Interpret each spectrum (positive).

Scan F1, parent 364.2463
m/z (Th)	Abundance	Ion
91.0534	12	C7H7+
93.0715	8	C7H9+
105.0691	25	C8H9+
107.0858	18	C8H11+
115.0591	8
119.0868	21	C9H11+
121.0998	13	C9H13+
125.0932	13
131.0831	15
133.0639	11	C9H9O+
133.1011	22	C10H13+
139.0400	8	C7H7O3+
140.1076	77	C8H14NO+
143.0853	8	C11H11+
144.0916	9
145.1025	19	C11H13+
147.1166	21	C11H15+
157.0984	9
158.1169	74	C8H16NO2+
159.1222	12
161.0983	14
161.1328	22	C12H17+
168.0762	9
171.1148	10
175.1096	8
176.1281	18	C8H18NO3+
189.1271	18	C13H17O+
193.1206	12	C12H17O2+
207.1022	8	C12H15O3+
255.1789	9
300.1331	8
315.1958	21	C20H27O3+ (CH7NO lost)
346.2417	17	C21H32NO3+ (H2O lost)
347.2213	90	C21H31O4+ (NH3 lost)
348.2235	23
364.2487	100	C21H34NO4+ precursor
Annotation: Ion formula probably C21H34NO4+. Retention 4.5 min.

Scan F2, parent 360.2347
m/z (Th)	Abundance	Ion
91.0549	7	C7H7+
99.0273	6	C5H7S+
105.0690	33	C8H9+
107.0678	6
117.0699	6	C9H9+
119.0842	8	C9H11+
120.0810	7	C8H10N+
122.0713	6
129.0532	11
129.0689	11	C10H9+
131.0857	16	C10H11+
134.0934	8
140.0501	9	C10H6N+
143.0839	6	C11H11+
145.1006	9	C11H13+
152.0516	7	C8H10NS+
155.0859	12	C12H11+
158.1035	8
159.1146	8
166.0685	11	C9H12NS+
171.1183	8
173.1405	6
180.0877	6
181.0916	11
185.1307	6	C14H17+
186.0938	6	C9H16NOS+
187.1105	6	C13H15O+
213.1574	5
241.1896	11
249.1311	6	C15H21OS+
269.1879	10	C19H25O+ (C3H9NS lost)
272.2193	6
328.2103	6	C21H30NS+ (CH4O lost)
329.2140	6
358.3528	6
360.2361	100	C22H34NOS+ precursor
Annotation: Ion formula probably C22H34NOS+. This scan alone may not settle the call. Retention 6.1 min.
Chance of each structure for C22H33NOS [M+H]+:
Curacin D, C=CCC(CCC=CC=CCCC=CC1CSC(C2CC2C)=N1)OC (24%)
C=CCC(CCC(C)=CC=CCCC=CC1CSC(C2CC2)=N1)OC (6%)
CC(C)C1=C2C3=CC=C(CNSC4CC4)CC(O)C3CCC2(C)CC1 (3%)
something else (67%)

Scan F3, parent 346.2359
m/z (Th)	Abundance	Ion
91.0540	3	C7H7+
93.0692	6	C7H9+
94.0750	2
105.0699	6	C8H9+
107.0500	13	C7H7O+
107.0843	3	C8H11+
109.0707	2
115.0582	2
117.0671	3
121.1024	3	C9H13+
123.1177	7	C9H15+
127.0724	2
129.0877	2
130.0851	3	C6H12NO2+
133.0594	1
134.0967	2	C9H12N+
135.0801	7	C9H11O+
136.0784	2
140.1073	3	C8H14NO+
140.1428	2	C9H18N+
141.1280	2	C9H17O+
151.1079	1
158.1175	2	C8H16NO2+
167.0135	2
168.1385	2	C10H18NO+
169.1159	1
169.1418	1
182.0799	3	C9H12NO3+
199.0888	1
225.1351	11
226.1412	3
245.0830	3
254.2067	5
287.0919	2
324.9118	2
346.2378	100	C21H32NO3+ precursor
Annotation: Ion formula probably C21H32NO3+. Retention 4.6 min.
Chance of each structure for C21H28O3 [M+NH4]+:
Pyrethrin I, C=CC=CCC1=C(C)C(OC(=O)C2C(C=C(C)C)C2(C)C)CC1=O (18%)
something else (82%)

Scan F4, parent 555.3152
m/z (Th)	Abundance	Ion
140.1044	8
163.0972	6	C7H15O4+
261.1612	7
263.1319	7
289.1537	100
290.1547	9
291.1414	5
300.9500	9
307.1605	12
308.1728	6
397.9307	8
407.2332	5
421.2440	7
500.2164	8
534.0323	7
553.2828	19
Annotation: Ion formula probably C24H54NaO8P2+. This scan alone may not settle the call. Retention 6.3 min.

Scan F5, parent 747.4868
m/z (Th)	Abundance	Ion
99.0669	4
100.1120	29	C6H14N+
138.0906	7	C8H12NO+
154.1229	4	C9H16NO+
170.1175	5	C9H16NO2+
186.1500	9	C10H20NO2+
227.1704	3
248.1227	3	C9H18N3O5+
292.1928	3	C17H26NO3+
304.1530	12
305.1495	5	C16H21N2O4+
310.1997	6
311.2021	5	C21H27O2+
320.2180	5	C14H30N3O5+
336.1807	19	C18H26NO5+
337.1931	3
373.2733	4
383.9710	5
384.1932	4
399.2912	4	C26H39O3+
407.7339	4
419.2249	3
452.2359	4	C22H34N3O7+
458.2531	21
459.2559	5
460.2548	7	C22H38NO9+
518.2925	6
521.3242	13
567.4049	8
590.2987	5
715.4594	18	C39H63N4O8+ (CH4O lost)
716.4642	8
717.5827	5
747.4892	100	C40H67N4O9+ precursor
Annotation: [M+H]+ of C40H66N4O9; a weak lead is Symplostatin 3, CCC(C)C(C(CC(=O)N1CCCC1C(OC)C(C)C(=O)OC(Cc1ccccc1)C(=O)O)OC)N(C)C(=O)C(NC(=O)C(C(C)C)N(C)C)C(C)C or something close to it. Likely class: Peptidomimetics. Retention 4.3 min.
Chance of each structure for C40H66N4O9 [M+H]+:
Symplostatin 3, CCC(C)C(C(CC(=O)N1CCCC1C(OC)C(C)C(=O)OC(Cc1ccccc1)C(=O)O)OC)N(C)C(=O)C(NC(=O)C(C(C)C)N(C)C)C(C)C (57%)
something else (43%)

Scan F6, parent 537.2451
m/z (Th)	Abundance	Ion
163.0510	4	C8H7N2O2+
171.1123	4	C8H15N2O2+
253.1946	4	C19H25+
372.2247	5
408.2371	6	C29H30NO+
409.2342	9
421.1989	4
422.1685	3	C30H20N3+
423.2648	4
435.2213	7	C28H27N4O+
436.2116	5
437.2346	8	C28H29N4O+
438.2439	6	C30H32NO2+ (C2HN3O2 lost)
439.2269	5	C30H31O3+ (C2H2N4O lost)
447.2136	3	C29H27N4O+ (C3H6O3 lost)
448.2226	6
449.1971	4	C28H25N4O2+ (C4H8O2 lost)
451.2117	4	C28H27N4O2+ (C4H6O2 lost)
463.2157	3	C29H27N4O2+ (C3H6O2 lost)
465.2216	3	C30H29N2O3+ (C2H4N2O lost)
465.2537	3
466.2340	3	C31H32NO3+ (CHN3O lost)
476.2365	3	C31H30N3O2+ (CH3NO2 lost)
480.2276	5	C30H30N3O3+ (C2H3NO lost)
481.2145	3	C30H29N2O4+ (C2H4N2 lost)
481.2643	7	C30H33N4O2+ (C2O2 lost)
482.2586	5
501.3853	4
508.2143	5
509.2540	21	C31H33N4O3+ (CO lost)
510.2521	6
520.2387	6
522.3820	4
524.0288	4
535.2350	10
537.2489	100	C32H33N4O4+ precursor
Annotation: Ion formula probably C32H33N4O4+. This scan alone may not settle the call. Retention 9.2 min.

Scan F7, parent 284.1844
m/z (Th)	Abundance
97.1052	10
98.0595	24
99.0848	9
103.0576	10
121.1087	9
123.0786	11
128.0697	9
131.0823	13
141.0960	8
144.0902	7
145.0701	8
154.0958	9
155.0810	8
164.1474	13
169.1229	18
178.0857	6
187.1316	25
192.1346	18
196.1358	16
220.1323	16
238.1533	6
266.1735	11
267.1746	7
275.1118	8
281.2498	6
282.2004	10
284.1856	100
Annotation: Ion formula probably C15H26NO4+. Retention 4.6 min.

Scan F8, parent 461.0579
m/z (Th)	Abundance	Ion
99.0451	8	C5H7O2+
121.0648	10	C8H9O+
131.0691	9
134.0957	79	C9H12N+
135.0956	7	C5H15N2S+
143.0231	11
144.0326	17
145.0244	7
146.9773	7
171.0204	13
171.1613	9
172.1274	7
179.0009	67
180.0080	7
180.9978	24
182.0020	7
188.0545	26	C11H10NS+ (*C(Cc1ccccc1)c1nccs1)
206.9967	21
208.9979	13
219.0942	100
220.0964	45
227.0899	7	C15H15S+
236.1487	18	C14H22NS+
242.9733	41
243.9747	9
244.9681	35
245.9707	8
246.9715	17
247.1324	9
316.1699	12
331.7076	8
414.2492	12
449.2694	8
458.3863	32
459.3854	16
461.0516	12
Annotation: Likely Barbamide, COC(=CC(=O)N(C)C(Cc1ccccc1)c1nccs1)CC(C)C(Cl)(Cl)Cl (C20H23Cl3N2O2S, [M+H]+). Retention 7.5 min.
Chance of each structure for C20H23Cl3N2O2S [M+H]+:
Barbamide, COC(=CC(=O)N(C)C(Cc1ccccc1)c1nccs1)CC(C)C(Cl)(Cl)Cl (72%)
something else (28%)

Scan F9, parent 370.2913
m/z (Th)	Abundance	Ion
121.0634	15	C8H9O+
133.0862	12
135.0824	7	C9H11O+
165.0909	13	C10H13O2+
166.0954	5
183.1004	7	C10H15O3+
227.1279	100	C12H19O4+
228.1269	16
331.2123	13
337.2130	7
353.7266	8
Annotation: [M+NH4]+ of C21H36O4; a weak lead is CCCCCCC(C)(C)c1ccc(OCCOCCOCCO)cc1 or something close to it. Retention 7.9 min.
Chance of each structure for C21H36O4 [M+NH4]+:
CCCCCCC(C)(C)c1ccc(OCCOCCOCCO)cc1 (43%)
2-[2-[2-(4-nonylphenoxy)ethoxy]ethoxy]ethanol, CCCCCCCCCc1ccc(OCCOCCOCCO)cc1 (3%)
something else (54%)

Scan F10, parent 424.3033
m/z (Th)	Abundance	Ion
91.0536	11	C7H7+
93.0697	8	C7H9+
95.0830	8
105.0697	26	C8H9+
112.1111	9	C7H14N+
113.0956	11	C7H13O+
119.0884	8
120.0889	8
121.0660	8	C8H9O+
121.1006	7	C9H13+
123.0827	7
129.0729	13
133.1033	9
140.1074	65	C8H14NO+
141.1123	10
143.0860	8	C11H11+
147.0807	9	C10H11O+
147.1178	14	C11H15+
158.1175	90	C8H16NO2+
159.1204	11
161.1324	9	C12H17+
162.1340	7
163.1467	16	C12H19+
169.1246	11
186.1501	26	C10H20NO2+
189.1281	17	C13H17O+
204.1588	7	C10H22NO3+
221.1535	26	C14H21O2+
230.1385	39	C11H20NO4+
374.2686	23	C23H36NO3+ (CH6O2 lost)
375.2787	7
392.2802	34	C23H38NO4+ (CH4O lost)
393.2870	10
406.2954	91	C24H40NO4+ (H2O lost)
407.2948	20
424.3037	100	C24H42NO5+ precursor
Annotation: Ion formula probably C24H42NO5+. Retention 6.5 min.

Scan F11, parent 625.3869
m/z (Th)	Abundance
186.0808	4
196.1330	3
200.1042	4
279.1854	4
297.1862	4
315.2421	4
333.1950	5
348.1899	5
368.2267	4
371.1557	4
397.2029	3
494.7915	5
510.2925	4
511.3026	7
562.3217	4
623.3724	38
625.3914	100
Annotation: Ion formula probably C32H58NaO10+. This ion alone may not settle the call. Retention 6.8 min.

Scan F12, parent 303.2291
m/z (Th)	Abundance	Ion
91.0538	13	C7H7+
105.0694	23	C8H9+
107.0848	10	C8H11+
109.0993	14
119.0859	18	C9H11+
121.1013	8	C9H13+
123.1190	18
128.0585	9
131.0845	10	C10H11+
133.1002	12	C10H13+
135.1178	16	C10H15+
145.1001	10	C11H13+
147.1195	23
148.1183	10
153.0901	9	C9H13O2+
160.1170	8
161.0975	9	C11H13O+
161.1336	18	C12H17+
163.1430	12
167.1038	11
173.1293	11
175.1104	16	C12H15O+
175.1449	17
181.1213	8	C11H17O2+
183.1156	10
195.1396	8	C12H19O2+
205.1172	8
223.1729	9
231.2222	8
235.1690	8	C15H23O2+ (C5H8 lost)
241.1921	8
261.1773	9
267.2070	14
285.2248	12	C20H29O+ (H2O lost)
286.2176	10
303.2314	100	C20H31O2+ precursor
Annotation: Ion formula C20H31O2+; adduct and structure open. Retention 8.8 min.

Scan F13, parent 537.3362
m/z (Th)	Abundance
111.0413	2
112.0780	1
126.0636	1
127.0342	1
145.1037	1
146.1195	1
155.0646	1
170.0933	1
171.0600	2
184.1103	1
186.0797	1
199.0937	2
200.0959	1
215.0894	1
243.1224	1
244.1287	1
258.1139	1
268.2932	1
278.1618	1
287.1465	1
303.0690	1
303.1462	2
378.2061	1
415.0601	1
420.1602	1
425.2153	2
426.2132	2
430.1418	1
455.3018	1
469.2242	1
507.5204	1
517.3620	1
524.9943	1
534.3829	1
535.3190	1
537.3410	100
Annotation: Ion formula probably C28H50NaO8+. Retention 6.9 min.

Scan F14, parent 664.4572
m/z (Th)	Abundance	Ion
133.0863	10	C6H13O3+
150.0905	24	C9H12NO+
159.1151	8	C12H15+
168.1102	11
174.0515	11
206.1167	9	C12H16NO2+
227.1170	9
230.9004	11
277.2170	12	C18H29O2+
279.1942	8	C17H27O3+
305.1776	13
309.1956	11
407.2195	11
419.1757	9
427.2776	10
463.2608	9
499.2873	12
514.8541	12
587.3223	8
588.3330	9
601.3531	12
629.4213	7	C34H61O10+ (H2O + NH3 lost)
639.3604	8
643.8711	12
647.4271	15
648.4324	9	C33H62NO11+ (CH4 lost)
649.4554	9
661.4097	11
664.4656	100	C34H66NO11+ precursor
Annotation: Ion formula probably C34H66NO11+. This scan alone may not settle the call. Retention 6.8 min.

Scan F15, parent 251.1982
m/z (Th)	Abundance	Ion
91.0572	10
93.0696	7	C7H9+
96.0878	5
105.0682	15	C8H9+
107.0837	9	C8H11+
109.1021	5	C8H13+
111.1178	7	C8H15+
117.0688	13	C9H9+
123.1155	24	C9H15+
131.0857	6	C10H11+
133.1140	6
135.1163	20	C10H15+
137.0986	5
137.1332	11	C10H17+
143.0865	6
145.1048	9
147.1196	5
149.1292	7
151.1129	5	C10H15O+
159.1191	9
163.1146	14
164.1178	6
167.1084	6	C10H15O2+ (C6H12 lost)
173.1337	15	C13H17+ (C3H10O2 lost)
179.0858	7
181.1205	7	C11H17O2+ (C5H10 lost)
191.1458	5
191.1791	8	C14H23+ (C2H4O2 lost)
195.1356	5
205.1999	10
209.1521	8	C13H21O2+ (C3H6 lost)
215.1819	23	C16H23+ (2 H2O lost)
216.1822	5
233.1903	25	C16H25O+ (H2O lost)
234.1950	5
251.2000	100	C16H27O2+ precursor
Annotation: Tentatively the lipid FA 16:3 (C16H26O2, [M+H]+). Retention 7.9 min.

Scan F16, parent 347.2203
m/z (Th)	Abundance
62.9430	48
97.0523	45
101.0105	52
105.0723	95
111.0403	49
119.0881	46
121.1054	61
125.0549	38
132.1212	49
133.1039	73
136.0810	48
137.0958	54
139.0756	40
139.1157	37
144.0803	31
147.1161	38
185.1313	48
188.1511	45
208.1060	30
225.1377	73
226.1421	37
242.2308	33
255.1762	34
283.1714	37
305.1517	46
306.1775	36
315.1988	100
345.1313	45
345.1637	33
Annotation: Ion formula probably C21H31O4+. Retention 4.4 min.

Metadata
Sample origin: Cyanobacteria
Acquired on: maXis
Preparation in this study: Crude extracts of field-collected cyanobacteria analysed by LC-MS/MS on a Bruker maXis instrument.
Sample: method: maXis LC-MS/MS; material: field-collected marine cyanobacteria crude extract
Title: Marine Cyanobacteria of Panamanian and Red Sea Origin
